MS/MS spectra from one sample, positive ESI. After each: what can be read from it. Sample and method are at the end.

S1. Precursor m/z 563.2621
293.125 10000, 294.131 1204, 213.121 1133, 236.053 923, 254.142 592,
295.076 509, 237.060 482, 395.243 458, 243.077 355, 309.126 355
Ion formula probably C32H36N4NaO4+. (p = 0.52). Eluted at 3.4 min.
Fragment ions: 295.076 C21H11O2+; 237.060 C7H10N4NaO4+; 213.121 C8H18N2NaO3+

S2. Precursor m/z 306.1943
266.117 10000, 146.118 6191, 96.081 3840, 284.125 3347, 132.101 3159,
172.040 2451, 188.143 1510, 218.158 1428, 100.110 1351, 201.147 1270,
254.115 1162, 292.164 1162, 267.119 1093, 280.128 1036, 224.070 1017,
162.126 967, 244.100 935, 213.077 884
Small ions: 146.118 C7H16NO2+, 96.081 C6H10N+. Eluted at 3.5 min.

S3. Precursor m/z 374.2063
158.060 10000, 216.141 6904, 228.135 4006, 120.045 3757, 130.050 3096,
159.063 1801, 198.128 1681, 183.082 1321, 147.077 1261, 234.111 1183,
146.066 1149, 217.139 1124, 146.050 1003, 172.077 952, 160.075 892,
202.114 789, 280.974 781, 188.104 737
Ion C20H28N3O4+, likely [M+H]+ of C20H27N3O4; structure open. (p = 0.83). Eluted at 3.5 min.
Fragment ions: 228.135 C10H18N3O3+; 198.128 C14H16N+; 188.104 C7H14N3O3+; 183.082 C13H11O+; 160.075 C10H10NO+; 158.060 C10H8NO+; 147.077 C5H11N2O3+; 130.050 C5H8NO3+; 120.045 C7H6NO+
Possible structures for C20H27N3O4 [M+H]+ (probability): Solitumine A, C=CC(C)(C)C1Nc2ccccc2C(=O)C1CNC(=O)CCC(N)C(=O)O 38%; Solitumidine C, C=CC(C)(C)C1(CCNC(=O)CCC(N)C(=O)O)C(=O)Nc2ccccc21 8%; something else 54%

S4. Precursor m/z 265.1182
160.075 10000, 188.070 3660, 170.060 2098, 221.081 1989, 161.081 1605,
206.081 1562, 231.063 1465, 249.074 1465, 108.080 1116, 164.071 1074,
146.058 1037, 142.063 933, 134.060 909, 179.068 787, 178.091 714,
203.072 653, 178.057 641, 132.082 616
Ion formula probably C13H17N2O4+. (p = 0.51). Eluted at 3.5 min.
Fragment ions: 221.081 C12H13O4+ (loss of CH4N2); 206.081 C11H12NO3+ (loss of C2H5NO); 170.060 C11H8NO+ (loss of C2H9NO3); 164.071 C9H10NO2+; 160.075 C10H10NO+; 134.060 C8H8NO+; 132.082 C9H10N+

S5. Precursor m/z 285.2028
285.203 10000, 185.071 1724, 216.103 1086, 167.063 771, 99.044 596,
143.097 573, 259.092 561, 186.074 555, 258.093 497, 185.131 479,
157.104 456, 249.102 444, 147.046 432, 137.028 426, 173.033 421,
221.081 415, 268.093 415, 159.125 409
No annotation. Eluted at 3.5 min.

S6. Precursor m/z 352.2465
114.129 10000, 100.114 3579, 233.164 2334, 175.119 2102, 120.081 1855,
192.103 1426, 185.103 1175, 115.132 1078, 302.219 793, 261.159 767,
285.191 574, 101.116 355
Ion formula probably C20H34NO4+. This scan alone may not settle the call. (p = 0.66). Eluted at 3.5 min.
Fragment ions: 192.103 C11H14NO2+

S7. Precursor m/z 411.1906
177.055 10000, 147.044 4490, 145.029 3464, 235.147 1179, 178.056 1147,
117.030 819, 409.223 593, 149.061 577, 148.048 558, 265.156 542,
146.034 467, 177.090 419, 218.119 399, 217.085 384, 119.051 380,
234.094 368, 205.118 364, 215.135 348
[M+H]+ of C23H26N2O5, probably COc1cc(C=CC(=O)NCCCCNC(=O)C=Cc2ccc(O)cc2)ccc1O. Class: Cinnamic acids and derivatives. (p = 0.76). Eluted at 3.5 min.
Fragment ions: 265.156 C14H21N2O3+; 177.090 C11H13O2+; 177.055 C10H9O3+ feruloyl acylium; 147.044 C9H7O2+ coumaroyl acylium; 145.029 C9H5O2+; 117.030 C3H5N2O3+
Possible structures for C23H26N2O5 [M+H]+ (probability): COc1cc(C=CC(=O)NCCCCNC(=O)C=Cc2ccc(O)cc2)ccc1O 76%; something else 24%

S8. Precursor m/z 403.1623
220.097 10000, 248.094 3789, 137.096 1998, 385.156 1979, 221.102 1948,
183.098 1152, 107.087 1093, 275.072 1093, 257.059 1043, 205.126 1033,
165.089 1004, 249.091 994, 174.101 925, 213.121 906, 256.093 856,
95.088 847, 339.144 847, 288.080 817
Ion formula probably C22H24N2NaO4+. (p = 0.57). Eluted at 3.6 min.
Fragment ions: 275.072 C18H11O3+; 257.059 C16H10NaO2+; 249.091 C17H13O2+; 248.094 C16H12N2O+•; 220.097 C12H14NO3+; 165.089 C8H14NaO2+; 137.096 C9H13O+

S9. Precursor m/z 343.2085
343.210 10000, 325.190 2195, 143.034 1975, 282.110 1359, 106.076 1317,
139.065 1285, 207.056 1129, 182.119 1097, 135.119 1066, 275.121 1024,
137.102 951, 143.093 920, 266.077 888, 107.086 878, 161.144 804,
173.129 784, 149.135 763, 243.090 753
Ion formula probably C16H32NaO6+. This scan alone may not settle the call. Eluted at 3.7 min.

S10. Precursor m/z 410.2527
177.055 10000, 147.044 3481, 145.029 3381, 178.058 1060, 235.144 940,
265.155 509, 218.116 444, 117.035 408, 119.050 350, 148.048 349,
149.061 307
Ion formula probably C22H36NO6+. (p = 0.59). Eluted at 3.7 min.
Fragment ions: 177.055 C10H9O3+; 147.044 C9H7O2+; 145.029 C9H5O2+
Possible structures for C22H32O6 [M+NH4]+ (probability): COc1cc(C=CC(=O)OCCCCCCCCCCCC(=O)O)ccc1O (in silico) 15%; something else 85%

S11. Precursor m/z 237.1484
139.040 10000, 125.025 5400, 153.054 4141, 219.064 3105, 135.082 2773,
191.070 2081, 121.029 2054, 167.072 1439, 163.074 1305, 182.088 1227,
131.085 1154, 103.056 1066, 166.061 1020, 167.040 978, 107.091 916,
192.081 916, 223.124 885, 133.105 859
Ion C14H21O3+, likely [M+H]+ of C14H20O3; structure open. Eluted at 3.9 min.

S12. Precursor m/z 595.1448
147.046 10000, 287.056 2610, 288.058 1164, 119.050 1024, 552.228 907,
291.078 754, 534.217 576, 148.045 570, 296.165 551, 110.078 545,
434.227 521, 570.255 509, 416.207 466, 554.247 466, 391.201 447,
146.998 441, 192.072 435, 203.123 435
The ion is C30H27O13+. Much of the strong signal is not assigned to this ion. Eluted at 3.9 min.

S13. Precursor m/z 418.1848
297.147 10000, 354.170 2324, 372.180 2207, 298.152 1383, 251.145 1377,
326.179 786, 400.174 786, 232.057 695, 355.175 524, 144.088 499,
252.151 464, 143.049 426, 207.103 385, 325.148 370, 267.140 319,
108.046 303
Ion formula probably C22H28NO7+. This scan alone may not settle the call. Eluted at 3.9 min.

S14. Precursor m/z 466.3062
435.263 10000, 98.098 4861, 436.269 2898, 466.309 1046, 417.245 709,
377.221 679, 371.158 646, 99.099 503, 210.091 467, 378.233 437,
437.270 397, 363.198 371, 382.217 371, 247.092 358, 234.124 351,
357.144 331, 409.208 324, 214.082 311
Ion C28H40N3O3+, likely [M+H]+ of C28H39N3O3; structure open. (p = 0.75). Eluted at 4.0 min.
Fragment ions: 466.309 precursor; 435.263 C27H35N2O3+ (loss of CH5N); 377.221 C24H29N2O2+ (loss of C4H11NO); 210.091 C14H12NO+
Possible structures for C28H39N3O3 [M+H]+ (probability): Deoxycitrinadin B, CNC12CN3C(C)CCCC3CC1C(C)(C)C1(C2)C(=O)Nc2c(C(=O)C3OC3(C)C)cccc21 51%; CNC12CN3C(C)CC(O)CC3CC1(O)C(C)(C)C1(C2)C(=O)Nc2c(C#CC(C)C)cccc21 4%; something else 45%

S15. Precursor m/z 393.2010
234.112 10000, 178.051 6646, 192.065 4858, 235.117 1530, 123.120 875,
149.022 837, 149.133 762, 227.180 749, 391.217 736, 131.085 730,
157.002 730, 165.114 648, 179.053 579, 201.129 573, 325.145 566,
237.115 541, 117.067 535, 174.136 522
Ion formula probably C20H29N2O6+. This scan alone may not settle the call. (p = 0.57). Eluted at 4.0 min.
Fragment ions: 234.112 C13H16NO3+; 227.180 C17H23+; 192.065 C10H10NO3+; 149.133 C11H17+; 131.085 C10H11+

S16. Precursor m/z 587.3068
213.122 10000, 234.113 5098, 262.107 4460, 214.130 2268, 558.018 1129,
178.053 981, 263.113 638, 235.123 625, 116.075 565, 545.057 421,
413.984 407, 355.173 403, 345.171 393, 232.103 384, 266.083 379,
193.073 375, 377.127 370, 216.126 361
Ion C30H43N4O8+, likely [M+H]+ of C30H42N4O8; structure open. Another ion of the same compound would help confirm this. (p = 0.83). Eluted at 4.0 min.
Fragment ions: 262.107 C14H16NO4+; 235.123 C16H15N2+; 234.113 C13H16NO3+

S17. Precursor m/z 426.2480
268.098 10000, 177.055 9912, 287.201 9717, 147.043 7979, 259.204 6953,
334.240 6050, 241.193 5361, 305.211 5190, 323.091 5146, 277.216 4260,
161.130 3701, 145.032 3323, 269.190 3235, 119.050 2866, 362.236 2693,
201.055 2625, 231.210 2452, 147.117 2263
Ion formula probably C22H36NO7+. This scan alone may not settle the call. Eluted at 4.1 min.

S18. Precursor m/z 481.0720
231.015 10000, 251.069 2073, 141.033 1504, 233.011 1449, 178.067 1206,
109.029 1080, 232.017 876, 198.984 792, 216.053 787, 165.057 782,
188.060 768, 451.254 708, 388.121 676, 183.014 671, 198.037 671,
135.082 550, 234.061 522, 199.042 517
Ion C20H21N2O8S2+, likely [M+H]+ of C20H20N2O8S2; structure open. (p = 0.77). Eluted at 4.1 min.
Fragment ions: 198.037 C12H8NS+; 109.029 C6H5O2+
Possible structures for C20H20N2O8S2 [M+H]+ (probability): Gliovirin, COc1ccc(C2SSC34CC56OC5C=CC(O)C6ON3C(=O)C2NC4=O)c(O)c1OC 17%; COc1ccc(C2SC3NC(=O)C4(CC56OC5C=CC(O)C6ON4C3=O)S2)c(O)c1OC 6%; something else 77%

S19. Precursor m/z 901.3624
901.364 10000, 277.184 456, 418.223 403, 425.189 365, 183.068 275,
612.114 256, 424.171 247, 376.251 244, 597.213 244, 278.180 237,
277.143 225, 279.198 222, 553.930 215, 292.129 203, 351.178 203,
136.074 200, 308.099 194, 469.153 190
Ion formula probably C48H54N4NaO12+. Another ion of the same compound would help confirm this. (p = 0.72). Eluted at 4.1 min.
Fragment ions: 901.364 precursor; 376.251 C22H34NO4+; 308.099 C11H18NO9+; 292.129 C14H18N3O4+; 277.184 C20H23N+•; 183.068 C12H9NO+•; 136.074 C6H11NNaO+

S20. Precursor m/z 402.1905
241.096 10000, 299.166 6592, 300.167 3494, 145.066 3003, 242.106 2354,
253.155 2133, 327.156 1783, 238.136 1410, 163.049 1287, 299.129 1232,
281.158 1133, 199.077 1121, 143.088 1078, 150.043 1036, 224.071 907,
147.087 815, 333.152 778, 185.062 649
Ion C22H28NO6+, likely [M+H]+ of C22H27NO6; structure open. This scan alone may not settle the call. (p = 0.74). Eluted at 4.1 min.
Fragment ions: 299.166 C19H23O3+; 299.129 C18H19O4+; 241.096 C11H15NO5+•; 238.136 C17H18O+•; 224.071 C14H10NO2+; 145.066 C10H9O+

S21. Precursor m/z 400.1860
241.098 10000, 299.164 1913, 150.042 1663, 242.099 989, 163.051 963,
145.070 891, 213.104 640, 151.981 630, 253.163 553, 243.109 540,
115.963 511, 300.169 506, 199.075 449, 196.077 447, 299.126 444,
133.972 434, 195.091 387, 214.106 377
Ion C21H26N3O5+, likely [M+H]+ of C21H25N3O5; structure open. Class: Carboxylic acids and derivatives. (p = 0.75). Eluted at 4.1 min.
Fragment ions: 299.164 C19H23O3+; 241.098 C14H13N2O2+; 213.104 C13H13N2O+; 196.077 C13H10NO+; 163.051 C8H7N2O2+; 150.042 C7H6N2O2+•

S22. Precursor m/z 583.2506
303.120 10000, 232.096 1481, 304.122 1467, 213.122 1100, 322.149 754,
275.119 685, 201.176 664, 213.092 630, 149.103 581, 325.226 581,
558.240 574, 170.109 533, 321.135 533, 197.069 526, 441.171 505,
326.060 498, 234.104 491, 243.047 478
Ion formula probably C30H40NaO10+. This scan alone may not settle the call. (p = 0.85). Eluted at 4.2 min.
Fragment ions: 441.171 C28H25O5+; 321.135 C17H21O6+; 303.120 C15H20NaO5+; 243.047 C8H12NaO7+; 213.092 C14H13O2+

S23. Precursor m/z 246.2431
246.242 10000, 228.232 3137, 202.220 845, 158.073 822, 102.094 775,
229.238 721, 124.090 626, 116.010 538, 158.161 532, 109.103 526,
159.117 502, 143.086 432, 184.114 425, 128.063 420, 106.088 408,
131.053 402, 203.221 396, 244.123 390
Ion formula probably C14H32NO2+. Eluted at 4.3 min.

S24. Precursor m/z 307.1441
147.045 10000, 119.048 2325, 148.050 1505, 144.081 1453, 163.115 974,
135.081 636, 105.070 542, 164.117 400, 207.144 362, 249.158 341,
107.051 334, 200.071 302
Small ions: 144.081 C10H10N+, 135.081 C9H11O+, 105.070 C8H9+. Eluted at 4.3 min.

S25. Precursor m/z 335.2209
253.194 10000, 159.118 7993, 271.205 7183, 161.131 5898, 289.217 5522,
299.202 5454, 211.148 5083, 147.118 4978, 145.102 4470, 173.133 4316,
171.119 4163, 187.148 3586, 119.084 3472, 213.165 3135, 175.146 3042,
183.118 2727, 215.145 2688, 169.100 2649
Ion C20H31O4+, likely [M+H]+ of C20H30O4; structure open. Eluted at 4.5 min.

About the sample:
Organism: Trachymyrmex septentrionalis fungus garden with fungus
Acquired on: maXis
Material: fungus garden
Method: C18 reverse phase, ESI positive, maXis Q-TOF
Strain: JKS1884
Extract: dichloromethane-methanol 2:1
Project: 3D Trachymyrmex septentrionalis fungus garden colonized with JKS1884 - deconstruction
